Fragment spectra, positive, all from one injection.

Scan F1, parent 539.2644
145.101, 0.11 [C11H13+] | 159.081, 0.16 [C11H11O+] | 161.095, 0.12 [C11H13O+] | 171.117, 0.21 [C13H15+] |
173.096, 0.10 [C12H13O+] | 173.132, 1.00 | 174.136, 0.13 | 182.108, 0.10 |
197.131, 0.28 [C15H17+] | 199.112, 0.31 [C14H15O+] | 200.117, 0.10 | 201.124, 0.12 |
205.085, 0.27 [C12H13O3+] | 215.142, 0.57 [C15H19O+]
ID: Best ion formula, uncertain: C31H39O8+. Retention 4.5 min.

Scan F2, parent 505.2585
145.101, 0.07 [C11H13+] | 158.108, 0.05 | 171.117, 0.08 [C13H15+] | 173.132, 1.00 |
174.136, 0.15 | 199.112, 0.12 [C14H15O+] | 227.107, 0.10 [C15H15O2+] | 245.117, 0.05 [C15H17O3+]
ID: Best ion formula, uncertain: C31H37O6+. Retention 4.6 min.

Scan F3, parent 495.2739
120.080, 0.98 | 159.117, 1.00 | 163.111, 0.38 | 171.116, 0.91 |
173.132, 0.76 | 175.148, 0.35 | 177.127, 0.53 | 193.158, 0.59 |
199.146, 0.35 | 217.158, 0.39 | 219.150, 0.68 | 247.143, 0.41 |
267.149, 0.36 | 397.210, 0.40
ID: Low-mass fragments fit 171.116 C13H15+, 159.117 C12H15+. Retention 4.7 min.

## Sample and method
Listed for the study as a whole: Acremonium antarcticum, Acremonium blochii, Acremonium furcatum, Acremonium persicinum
Acquired on: impact HD
Preparation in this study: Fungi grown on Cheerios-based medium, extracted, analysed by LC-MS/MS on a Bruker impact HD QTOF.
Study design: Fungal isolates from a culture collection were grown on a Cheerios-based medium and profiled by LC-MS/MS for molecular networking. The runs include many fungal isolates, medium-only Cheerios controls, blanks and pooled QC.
Run details: method: LC-MS/MS, Bruker impact HD; medium: Cheerios-based medium
Data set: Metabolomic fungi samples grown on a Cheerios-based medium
Keywords: Metabolomic, fungi, Microbes, Cheerios
